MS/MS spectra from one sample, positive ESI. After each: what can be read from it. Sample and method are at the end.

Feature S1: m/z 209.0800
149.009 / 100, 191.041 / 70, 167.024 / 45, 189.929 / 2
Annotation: Ion formula probably C11H13O4+. This scan alone may not settle the call. Some main peaks are unassigned, so the spectrum may be mixed. RT = 26.4 min

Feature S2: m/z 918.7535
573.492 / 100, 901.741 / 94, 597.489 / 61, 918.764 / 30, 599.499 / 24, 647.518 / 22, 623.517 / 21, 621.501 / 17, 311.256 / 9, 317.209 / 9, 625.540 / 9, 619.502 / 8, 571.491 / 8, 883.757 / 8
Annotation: Ion formula probably C59H100NO6+. RT = 26.4 min

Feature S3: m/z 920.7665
599.549 / 100, 903.761 / 94, 623.510 / 33 C37H69NO6+•, 601.537 / 32 C36H73O6+, 621.527 / 11, 625.551 / 7, 885.753 / 7, 337.312 / 4, 597.527 / 4, 287.243 / 4, 573.586 / 3, 269.256 / 2
Annotation: Ion formula probably C59H102NO6+. Confidence 0.75. RT = 26.7 min

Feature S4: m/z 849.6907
849.691 / 100 C53H94NaO6+ (precursor), 569.453 / 19, 547.471 / 17 C35H63O4+, 621.484 / 12 C39H66NaO4+, 599.502 / 9, 570.456 / 2, 548.475 / 2, 595.469 / 2, 622.487 / 2, 573.487 / 2 C37H65O4+, 263.236 / 2 C18H31O+, 95.085 / 1 C7H11+, 600.506 / 1, 567.438 / 1
Annotation: Ion formula probably C53H94NaO6+. RT = 26.7 min

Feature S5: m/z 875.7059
875.709 / 100 C55H96NaO6+ (precursor), 595.469 / 23, 573.487 / 18 C37H65O4+, 621.485 / 15, 599.502 / 10 C39H67O4+, 596.472 / 7, 574.490 / 6, 622.488 / 5, 600.506 / 3, 263.237 / 2 C18H31O+, 95.085 / 2 C7H11+, 303.229 / 2 C18H32NaO2+, 593.455 / 1 C39H61O4+, 237.221 / 1 C16H29O+
Annotation: Ion formula probably C55H96NaO6+. RT = 26.7 min

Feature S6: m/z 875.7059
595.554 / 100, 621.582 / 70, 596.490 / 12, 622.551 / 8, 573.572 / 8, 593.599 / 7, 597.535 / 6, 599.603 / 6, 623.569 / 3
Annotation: Ion formula C55H96NaO6+; adduct and structure open. This ion alone may not settle the call. RT = 26.7 min

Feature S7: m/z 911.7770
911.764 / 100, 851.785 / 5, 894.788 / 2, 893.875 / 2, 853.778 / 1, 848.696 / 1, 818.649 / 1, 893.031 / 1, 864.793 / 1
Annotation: Ion formula probably C57H103N2O6+. This ion alone may not settle the call. RT = 26.8 min

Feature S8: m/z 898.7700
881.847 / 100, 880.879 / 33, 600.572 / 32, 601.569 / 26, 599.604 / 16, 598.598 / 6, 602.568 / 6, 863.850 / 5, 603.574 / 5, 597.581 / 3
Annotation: Ion formula probably C57H102NO6+. What was isolated is the M+2 isotope of that ion. RT = 26.8 min

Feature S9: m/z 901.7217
621.561 / 100 C43H73O2+, 623.545 / 15, 619.621 / 14, 622.517 / 14 C38H70O6+•, 599.582 / 8, 624.529 / 2
Annotation: Ion formula probably C57H98NaO6+. RT = 26.8 min

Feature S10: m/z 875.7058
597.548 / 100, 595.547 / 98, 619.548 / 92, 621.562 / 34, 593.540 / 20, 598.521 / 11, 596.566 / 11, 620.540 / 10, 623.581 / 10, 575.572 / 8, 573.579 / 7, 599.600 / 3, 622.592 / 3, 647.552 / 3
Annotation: Ion formula C55H96NaO6+; adduct and structure open. This scan alone may not settle the call. RT = 26.9 min

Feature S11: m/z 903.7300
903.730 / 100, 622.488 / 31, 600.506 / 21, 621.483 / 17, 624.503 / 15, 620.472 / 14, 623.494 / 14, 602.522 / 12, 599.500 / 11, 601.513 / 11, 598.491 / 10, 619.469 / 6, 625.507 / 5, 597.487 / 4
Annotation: Formula: undetermined. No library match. RT = 26.9 min

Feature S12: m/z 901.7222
621.524 / 100 C42H69O3+, 623.515 / 91 C43H68NaO+, 619.506 / 80, 622.538 / 17, 624.503 / 15, 620.531 / 13, 597.520 / 12 C38H70NaO3+, 645.509 / 10 C40H69O6+, 601.523 / 8, 599.556 / 7, 595.487 / 5 C34H68NaO6+, 647.533 / 4 C42H72NaO3+, 883.738 / 4, 625.536 / 3
Annotation: C57H98NaO6+; most likely C57H98O6 as [M+Na]+. No structure assigned. Class: Glycerolipids. This scan alone may not settle the call. Confidence 0.91. RT = 26.9 min

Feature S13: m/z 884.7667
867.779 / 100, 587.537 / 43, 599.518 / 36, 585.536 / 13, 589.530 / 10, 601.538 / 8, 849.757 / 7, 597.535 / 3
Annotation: Ion formula probably C56H102NO6+. Some main peaks are unassigned, so the spectrum may be mixed. RT = 27.0 min

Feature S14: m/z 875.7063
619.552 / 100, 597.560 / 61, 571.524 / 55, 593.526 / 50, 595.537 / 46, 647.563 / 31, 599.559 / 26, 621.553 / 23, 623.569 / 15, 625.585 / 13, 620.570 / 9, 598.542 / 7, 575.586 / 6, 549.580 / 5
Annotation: Ion formula C55H96NaO6+; adduct and structure open. This scan alone may not settle the call. RT = 27.0 min

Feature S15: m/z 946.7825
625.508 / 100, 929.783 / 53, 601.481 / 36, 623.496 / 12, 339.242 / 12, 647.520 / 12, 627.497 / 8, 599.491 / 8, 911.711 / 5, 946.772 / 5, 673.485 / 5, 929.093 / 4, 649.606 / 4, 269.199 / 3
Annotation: Ion formula C61H104NO6+; adduct and structure open. RT = 27.0 min

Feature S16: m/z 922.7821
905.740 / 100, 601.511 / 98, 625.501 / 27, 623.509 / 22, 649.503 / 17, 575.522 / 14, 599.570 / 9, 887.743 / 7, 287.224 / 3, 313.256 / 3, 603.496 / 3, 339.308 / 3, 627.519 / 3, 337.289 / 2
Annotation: Ion formula probably C59H104NO6+. RT = 27.1 min

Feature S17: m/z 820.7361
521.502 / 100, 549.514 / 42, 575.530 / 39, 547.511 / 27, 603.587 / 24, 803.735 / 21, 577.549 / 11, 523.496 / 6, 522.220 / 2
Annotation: Ion formula C51H98NO6+; adduct and structure open. This scan alone may not settle the call. RT = 27.1 min

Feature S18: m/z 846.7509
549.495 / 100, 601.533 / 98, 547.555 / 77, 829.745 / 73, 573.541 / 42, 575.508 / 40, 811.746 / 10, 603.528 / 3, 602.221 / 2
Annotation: Ion formula C53H100NO6+; adduct and structure open. RT = 27.1 min

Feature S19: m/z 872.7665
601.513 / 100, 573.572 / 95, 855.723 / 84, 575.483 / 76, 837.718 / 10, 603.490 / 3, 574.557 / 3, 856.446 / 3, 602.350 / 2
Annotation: Ion formula C55H102NO6+; adduct and structure open. RT = 27.1 min

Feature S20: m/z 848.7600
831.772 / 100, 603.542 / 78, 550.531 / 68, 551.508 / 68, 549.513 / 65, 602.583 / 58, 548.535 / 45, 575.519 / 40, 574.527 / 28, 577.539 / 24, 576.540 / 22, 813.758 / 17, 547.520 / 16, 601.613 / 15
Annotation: Ion formula probably C53H100NO6+. What was isolated is the M+2 isotope of that ion. RT = 27.2 min

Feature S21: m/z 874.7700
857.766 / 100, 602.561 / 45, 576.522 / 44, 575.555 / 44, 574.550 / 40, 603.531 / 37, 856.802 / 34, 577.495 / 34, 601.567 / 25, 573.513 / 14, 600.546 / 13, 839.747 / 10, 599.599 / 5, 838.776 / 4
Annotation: Ion formula probably C55H102NO6+. What was isolated is the M+2 isotope of that ion. RT = 27.2 min

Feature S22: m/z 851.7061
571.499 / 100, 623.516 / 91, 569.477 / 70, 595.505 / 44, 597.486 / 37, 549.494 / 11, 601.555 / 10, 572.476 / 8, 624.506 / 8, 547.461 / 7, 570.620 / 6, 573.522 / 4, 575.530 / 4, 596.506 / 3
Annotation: Ion formula probably C53H96NaO6+. This scan alone may not settle the call. RT = 27.2 min

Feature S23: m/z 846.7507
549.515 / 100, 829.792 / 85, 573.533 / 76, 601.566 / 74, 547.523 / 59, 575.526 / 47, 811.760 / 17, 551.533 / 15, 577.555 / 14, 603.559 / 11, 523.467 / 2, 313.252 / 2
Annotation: Ion formula C53H100NO6+; adduct and structure open. This scan alone may not settle the call. RT = 27.3 min

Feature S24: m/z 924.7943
907.773 / 100 C59H103O6+ loss of NH3, 625.542 / 26 C41H71NO3+•, 627.504 / 25, 601.499 / 22, 907.113 / 8, 889.757 / 8, 599.499 / 7, 578.501 / 7, 577.500 / 6, 576.505 / 4, 629.556 / 4, 579.550 / 4 C41H71O+, 603.520 / 3, 575.512 / 2
Annotation: Ion formula C59H106NO6+; adduct and structure open. Class: Glycerolipids. This scan alone may not settle the call. Confidence 0.93. RT = 27.3 min

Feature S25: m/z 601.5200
601.517 / 100 C39H69O4+ (precursor), 95.085 / 68 C7H11+, 109.101 / 46 C8H13+, 121.101 / 36 C9H13+, 135.117 / 33 C10H15+, 123.117 / 26 C9H15+, 263.237 / 22 C18H31O+, 97.101 / 21 C7H13+, 149.132 / 20 C11H17+, 93.069 / 19 C7H9+, 107.085 / 18 C8H11+, 265.252 / 17 C18H33O+, 133.101 / 12 C10H13+, 137.132 / 12 C10H17+
Annotation: C39H69O4+; most likely C39H70O5 as [M+H-H2O]+. No structure assigned. Confidence 0.85. RT = 27.3 min

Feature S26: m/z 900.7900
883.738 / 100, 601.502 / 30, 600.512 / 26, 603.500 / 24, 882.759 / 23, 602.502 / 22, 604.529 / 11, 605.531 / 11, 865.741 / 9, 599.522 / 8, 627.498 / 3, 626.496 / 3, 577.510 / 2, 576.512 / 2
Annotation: Ion formula C57H104NO6+; adduct and structure open. What was isolated is the M+2 isotope of that ion. RT = 27.3 min

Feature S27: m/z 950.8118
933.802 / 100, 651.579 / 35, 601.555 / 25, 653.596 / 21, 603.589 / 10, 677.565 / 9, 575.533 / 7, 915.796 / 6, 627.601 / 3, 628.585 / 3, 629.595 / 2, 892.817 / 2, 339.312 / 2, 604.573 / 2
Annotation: Ion formula probably C61H108NO6+. This scan alone may not settle the call. Some main peaks are unassigned, so the spectrum may be mixed. RT = 27.5 min

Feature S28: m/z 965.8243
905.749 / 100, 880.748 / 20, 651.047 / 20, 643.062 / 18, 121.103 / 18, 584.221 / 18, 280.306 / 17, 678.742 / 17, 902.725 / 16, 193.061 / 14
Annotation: Ion formula C61H109N2O6+; adduct and structure open. This ion alone may not settle the call. RT = 27.5 min

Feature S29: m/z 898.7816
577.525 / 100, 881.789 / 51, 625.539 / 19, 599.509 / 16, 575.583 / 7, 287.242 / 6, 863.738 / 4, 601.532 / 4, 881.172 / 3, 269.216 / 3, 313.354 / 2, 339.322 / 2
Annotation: Ion formula C57H104NO6+; adduct and structure open. RT = 27.6 min

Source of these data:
Source: Homo sapiens
Acquired on: LTQ Velos ETD
Sample: method: LC-MS/MS lipidomics, positive mode; clinical group: undiagnosed disease network participant (proband or relative); material: blood plasma
Dataset: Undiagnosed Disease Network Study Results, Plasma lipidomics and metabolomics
